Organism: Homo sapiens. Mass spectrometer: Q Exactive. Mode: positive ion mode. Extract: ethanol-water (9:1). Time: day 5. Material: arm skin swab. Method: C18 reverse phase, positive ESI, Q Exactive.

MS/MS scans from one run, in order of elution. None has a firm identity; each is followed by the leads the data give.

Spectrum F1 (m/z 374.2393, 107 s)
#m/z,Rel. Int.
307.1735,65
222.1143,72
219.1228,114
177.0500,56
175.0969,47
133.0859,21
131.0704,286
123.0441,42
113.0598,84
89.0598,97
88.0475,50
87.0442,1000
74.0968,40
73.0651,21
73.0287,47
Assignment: Best ion formula, uncertain: C15H36NO9+. Confidence 0.66.
Chance of each structure for C15H32O9 [M+NH4]+: COC(O)COCCOCCOCCOCCOCCOCCO, p=0.41; other, p=0.59
Peaks: m/z 73.0287 C3H5O2+; m/z 87.0442 C4H7O2+; m/z 89.0598 C4H9O2+; m/z 113.0598 C6H9O2+; m/z 123.0441 C7H7O2+; m/z 131.0704 C6H11O3+; m/z 175.0969 C8H15O4+; m/z 307.1735 C14H27O7+ (loss of CH9NO2)

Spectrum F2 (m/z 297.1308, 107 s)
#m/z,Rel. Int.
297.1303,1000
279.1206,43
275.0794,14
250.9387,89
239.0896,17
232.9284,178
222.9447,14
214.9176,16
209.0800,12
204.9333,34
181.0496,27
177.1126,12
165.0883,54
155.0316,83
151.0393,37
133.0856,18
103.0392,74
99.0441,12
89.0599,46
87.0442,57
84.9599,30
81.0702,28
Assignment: Ion C13H22NaO6+, likely [M+Na]+ of C13H22O6; structure open. Confidence 0.75.
Peaks: m/z 81.0702 C6H9+; m/z 87.0442 C4H7O2+; m/z 89.0599 C4H9O2+; m/z 99.0441 C5H7O2+; m/z 103.0392 C4H7O3+; m/z 133.0856 C6H13O3+; m/z 151.0393 C8H7O3+; m/z 155.0316 C5H8NaO4+; m/z 165.0883 C8H14NaO2+; m/z 177.1126 C8H17O4+; m/z 239.0896 C10H16NaO5+ (loss of C3H6O); m/z 279.1206 C13H20NaO5+ (loss of H2O); m/z 297.1303 precursor

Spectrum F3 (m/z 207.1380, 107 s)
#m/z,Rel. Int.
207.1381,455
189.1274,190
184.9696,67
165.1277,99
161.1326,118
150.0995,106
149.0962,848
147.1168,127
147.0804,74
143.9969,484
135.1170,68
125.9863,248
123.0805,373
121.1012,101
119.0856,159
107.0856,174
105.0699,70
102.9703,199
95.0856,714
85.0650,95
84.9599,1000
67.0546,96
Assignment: Composition C13H19O2+; not identified further. Confidence 1.00.
Peaks: m/z 67.0546 C5H7+; m/z 85.0650 C5H9O+; m/z 95.0856 C7H11+; m/z 105.0699 C8H9+; m/z 107.0856 C8H11+; m/z 119.0856 C9H11+ (loss of C4H8O2); m/z 121.1012 C9H13+ (loss of C4H6O2); m/z 123.0805 C8H11O+ (loss of C5H8O); m/z 135.1170 C10H15+ (loss of C3H4O2); m/z 147.0804 C10H11O+ (loss of C3H8O); m/z 147.1168 C11H15+ (loss of C2H4O2); m/z 149.0962 C10H13O+ (loss of C3H6O); m/z 161.1326 C12H17+ (loss of CH2O2); m/z 165.1277 C11H17O+ (loss of C2H2O); m/z 189.1274 C13H17O+ (loss of H2O); m/z 207.1381 precursor

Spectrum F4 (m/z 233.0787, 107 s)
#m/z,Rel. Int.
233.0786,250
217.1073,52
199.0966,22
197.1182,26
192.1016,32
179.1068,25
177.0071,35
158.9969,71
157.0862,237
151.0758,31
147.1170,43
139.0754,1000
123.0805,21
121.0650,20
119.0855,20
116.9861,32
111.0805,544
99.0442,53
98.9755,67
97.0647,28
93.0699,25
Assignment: Ion C11H14NaO4+, likely [M+Na]+ of C11H14O4; structure open. Confidence 0.78.
Peaks: m/z 99.0442 C5H7O2+; m/z 111.0805 C7H11O+; m/z 139.0754 C8H11O2+ (loss of C3H3NaO2); m/z 157.0862 C8H13O3+ (loss of C3HNaO); m/z 233.0786 precursor

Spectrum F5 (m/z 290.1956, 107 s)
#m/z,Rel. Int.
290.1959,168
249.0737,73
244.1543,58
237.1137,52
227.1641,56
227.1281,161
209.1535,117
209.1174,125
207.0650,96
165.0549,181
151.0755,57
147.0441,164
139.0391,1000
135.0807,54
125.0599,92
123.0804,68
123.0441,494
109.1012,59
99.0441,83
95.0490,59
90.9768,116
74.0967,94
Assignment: Best ion formula, uncertain: C14H28NO5+. This scan alone may not settle the call. Confidence 0.73.
Peaks: m/z 74.0967 C4H12N+; m/z 95.0490 C6H7O+; m/z 99.0441 C5H7O2+; m/z 109.1012 C8H13+; m/z 123.0441 C7H7O2+; m/z 123.0804 C8H11O+; m/z 125.0599 C7H9O2+; m/z 135.0807 C9H11O+; m/z 139.0391 C7H7O3+; m/z 147.0441 C9H7O2+; m/z 151.0755 C9H11O2+; m/z 209.1174 C12H17O3+ (loss of C2H11NO2); m/z 209.1535 C13H21O2+ (loss of CH7NO3); m/z 227.1281 C12H19O4+ (loss of C2H9NO); m/z 227.1641 C13H23O3+ (loss of CH5NO2); m/z 244.1543 C12H22NO4+ (loss of C2H6O); m/z 290.1959 precursor

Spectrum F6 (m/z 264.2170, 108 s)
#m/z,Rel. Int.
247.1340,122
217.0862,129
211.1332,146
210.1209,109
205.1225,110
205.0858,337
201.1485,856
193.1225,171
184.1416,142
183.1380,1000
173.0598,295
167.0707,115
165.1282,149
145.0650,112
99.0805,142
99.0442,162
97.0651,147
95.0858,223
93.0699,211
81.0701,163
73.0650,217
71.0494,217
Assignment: Ion C13H30NO4+, likely [M+NH4]+ of C13H26O4; structure open. Confidence 0.74.
Peaks: m/z 71.0494 C4H7O+; m/z 73.0650 C4H9O+; m/z 81.0701 C6H9+; m/z 93.0699 C7H9+; m/z 95.0858 C7H11+; m/z 97.0651 C6H9O+; m/z 99.0442 C5H7O2+; m/z 99.0805 C6H11O+; m/z 165.1282 C11H17O+ (loss of C2H13NO3); m/z 183.1380 C11H19O2+ (loss of C2H11NO2); m/z 201.1485 C11H21O3+ (loss of C2H9NO)

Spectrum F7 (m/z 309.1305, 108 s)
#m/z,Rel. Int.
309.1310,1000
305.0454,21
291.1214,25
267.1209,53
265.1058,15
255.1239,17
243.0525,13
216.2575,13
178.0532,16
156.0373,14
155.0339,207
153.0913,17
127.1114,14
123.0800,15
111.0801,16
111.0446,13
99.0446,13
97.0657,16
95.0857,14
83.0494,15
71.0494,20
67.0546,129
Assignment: Ion C14H22NaO6+, likely [M+Na]+ of C14H22O6; structure open. This scan alone may not settle the call. Confidence 0.91.
Peaks: m/z 67.0546 C5H7+; m/z 71.0494 C4H7O+; m/z 83.0494 C5H7O+; m/z 95.0857 C7H11+; m/z 97.0657 C6H9O+; m/z 99.0446 C5H7O2+; m/z 111.0446 C6H7O2+; m/z 111.0801 C7H11O+; m/z 123.0800 C8H11O+; m/z 127.1114 C8H15O+; m/z 153.0913 C9H13O2+; m/z 155.0339 C7H7O4+; m/z 255.1239 C13H19O5+ (loss of CH3NaO); m/z 267.1209 C12H20NaO5+ (loss of C2H2O); m/z 291.1214 C14H20NaO5+ (loss of H2O); m/z 309.1310 precursor

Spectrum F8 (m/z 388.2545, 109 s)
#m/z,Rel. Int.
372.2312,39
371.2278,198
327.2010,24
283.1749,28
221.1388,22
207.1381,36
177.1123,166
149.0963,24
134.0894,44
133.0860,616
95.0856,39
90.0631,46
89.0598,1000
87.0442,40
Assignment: [M+NH4]+ of C16H34O9, probably Octaethylene glycol, OCCOCCOCCOCCOCCOCCOCCOCCO. Class: Organooxygen compounds. Confidence 0.89.
Chance of each structure for C16H34O9 [M+NH4]+: Octaethylene glycol, OCCOCCOCCOCCOCCOCCOCCOCCO, p=0.89; other, p=0.11
Peaks: m/z 89.0598 C4H9O2+ (piece *CCOCCO); m/z 133.0860 C6H13O3+ (piece *CCOCCOCCO); m/z 177.1123 C8H17O4+ (piece *CCOCCOCCOCCO); m/z 371.2278 C16H35O9+ (loss of NH3)
